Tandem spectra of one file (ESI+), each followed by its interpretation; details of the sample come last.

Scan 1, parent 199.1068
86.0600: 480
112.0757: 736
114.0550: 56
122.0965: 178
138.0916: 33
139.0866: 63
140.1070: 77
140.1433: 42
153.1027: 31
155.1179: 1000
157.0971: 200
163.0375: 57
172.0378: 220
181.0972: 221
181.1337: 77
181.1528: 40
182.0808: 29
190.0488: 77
Tentative composition C9H15N2O3+. This spectrum alone may not be enough to confirm it. tR 621 s.

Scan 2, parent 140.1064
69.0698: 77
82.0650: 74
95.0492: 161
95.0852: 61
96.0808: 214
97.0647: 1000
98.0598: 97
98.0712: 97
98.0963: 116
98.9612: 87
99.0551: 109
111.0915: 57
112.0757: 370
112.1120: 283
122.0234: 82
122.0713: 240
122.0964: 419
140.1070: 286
C8H14NO+; most likely C8H13NO as [M+H]+. No structure assigned. tR 625 s.

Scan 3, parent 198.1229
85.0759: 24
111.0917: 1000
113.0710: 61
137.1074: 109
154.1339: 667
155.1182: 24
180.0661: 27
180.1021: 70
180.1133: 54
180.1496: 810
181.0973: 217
Main product ions: 181.0973 C9H13N2O2+, 180.1133 C9H14N3O+, 154.1339 C8H16N3+, 137.1074 C8H13N2+, 113.0710 C5H9N2O+, 111.0917 C6H11N2+. C9H16N3O2+; most likely C9H15N3O2 as [M+H]+. No structure assigned. tR 640 s.

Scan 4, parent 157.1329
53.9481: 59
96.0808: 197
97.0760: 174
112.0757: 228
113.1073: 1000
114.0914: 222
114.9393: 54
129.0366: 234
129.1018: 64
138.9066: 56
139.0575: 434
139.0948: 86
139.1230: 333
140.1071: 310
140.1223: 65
C8H17N2O+; most likely C8H16N2O as [M+H]+. No structure assigned. tR 647 s.

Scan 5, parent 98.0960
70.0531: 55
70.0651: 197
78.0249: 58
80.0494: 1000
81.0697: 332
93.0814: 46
C6H12N+; most likely C6H11N as [M+H]+. No structure assigned. Some main peaks are unassigned, so the spectrum may be mixed. tR 652 s.

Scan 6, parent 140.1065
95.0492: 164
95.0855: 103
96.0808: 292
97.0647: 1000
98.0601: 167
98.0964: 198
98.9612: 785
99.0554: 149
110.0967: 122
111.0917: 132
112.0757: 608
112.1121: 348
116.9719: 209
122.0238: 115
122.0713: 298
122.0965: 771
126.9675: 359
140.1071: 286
Main product ions: 122.0965 C8H12N+, 112.1121 C7H14N+, 112.0757 C6H10NO+, 98.0964 C6H12N+, 97.0647 C6H9O+, 96.0808 C6H10N+. C8H14NO+; most likely C8H13NO as [M+H]+. No structure assigned. tR 666 s.

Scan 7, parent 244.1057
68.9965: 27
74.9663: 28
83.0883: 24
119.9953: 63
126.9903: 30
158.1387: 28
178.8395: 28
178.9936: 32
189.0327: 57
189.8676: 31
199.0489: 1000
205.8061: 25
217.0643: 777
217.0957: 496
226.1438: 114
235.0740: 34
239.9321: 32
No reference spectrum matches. No formula scored well. Losses from the precursor: HCN to 217.0957, C2H7N to 199.0489. tR 667 s.

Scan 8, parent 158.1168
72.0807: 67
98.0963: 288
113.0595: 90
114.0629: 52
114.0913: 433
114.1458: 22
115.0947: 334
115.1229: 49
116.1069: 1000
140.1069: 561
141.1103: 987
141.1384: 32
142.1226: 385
Main product ions: 140.1069 C8H14NO+, 116.1069 C6H14NO+, 114.0913 C6H12NO+. C8H16NO2+; most likely C8H15NO2 as [M+H]+. No structure assigned. tR 672 s.

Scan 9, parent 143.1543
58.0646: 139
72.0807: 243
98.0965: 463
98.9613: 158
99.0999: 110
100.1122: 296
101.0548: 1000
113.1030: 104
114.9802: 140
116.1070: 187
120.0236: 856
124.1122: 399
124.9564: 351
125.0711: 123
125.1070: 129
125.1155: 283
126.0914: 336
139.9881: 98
Fragment formulas: 100.1122 C6H14N+, 98.0965 C6H12N+, 72.0807 C4H10N+, 58.0646 C3H8N+. C8H19N2+; most likely C8H18N2 as [M+H]+. No structure assigned. Some main peaks are unassigned, so the spectrum may be mixed. tR 675 s.

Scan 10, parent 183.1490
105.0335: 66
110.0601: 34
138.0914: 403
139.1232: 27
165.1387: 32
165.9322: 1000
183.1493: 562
Tentative composition C10H19N2O+. Another ion of the same compound would help confirm this. Some main peaks are unassigned, so the spectrum may be mixed. tR 685 s.

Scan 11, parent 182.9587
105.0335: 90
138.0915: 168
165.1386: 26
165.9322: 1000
Reads as inorganic or metal-containing ion. tR 689 s.

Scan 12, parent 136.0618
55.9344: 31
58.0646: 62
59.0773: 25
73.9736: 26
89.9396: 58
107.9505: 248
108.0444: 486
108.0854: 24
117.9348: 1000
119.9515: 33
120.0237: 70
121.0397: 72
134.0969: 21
Tentative composition C5H6N5+. Some main peaks are unassigned, so the spectrum may be mixed. tR 693 s.

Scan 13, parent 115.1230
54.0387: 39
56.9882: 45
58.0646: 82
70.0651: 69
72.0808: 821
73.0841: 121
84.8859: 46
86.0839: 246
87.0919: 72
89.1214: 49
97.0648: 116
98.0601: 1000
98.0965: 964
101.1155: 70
The ion is C6H15N2+. tR 707 s.

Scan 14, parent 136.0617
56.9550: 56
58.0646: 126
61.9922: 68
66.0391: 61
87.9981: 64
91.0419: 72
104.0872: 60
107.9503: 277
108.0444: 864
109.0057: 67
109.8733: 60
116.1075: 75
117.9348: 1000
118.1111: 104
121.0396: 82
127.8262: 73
Tentative composition C5H6N5+. Some main peaks are unassigned, so the spectrum may be mixed. tR 726 s.

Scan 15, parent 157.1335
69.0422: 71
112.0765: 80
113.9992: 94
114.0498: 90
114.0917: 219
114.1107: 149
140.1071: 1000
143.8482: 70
Assigned ions: 140.1071 C8H14NO+, 114.0917 C6H12NO+, 112.0765 C6H10NO+. C8H17N2O+; most likely C8H16N2O as [M+H]+. No structure assigned. tR 728 s.

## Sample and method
Source given for the study: environmental samples
Instrument: LTQ Orbitrap Velos Pro
Preparation in this study: Filtered stream water, nano-HPLC on in-house C18 column (ACN/water/formic acid gradient), LTQ Orbitrap Velos Pro, positive ESI, data-dependent top 5 CID MS2.
Health: hydraulic fracturing unimpacted
Material: stream water
Setting: West Elk stream
Treatment: DBNPA biocide
Time: day 28
Microcosm type: abiotic
Title: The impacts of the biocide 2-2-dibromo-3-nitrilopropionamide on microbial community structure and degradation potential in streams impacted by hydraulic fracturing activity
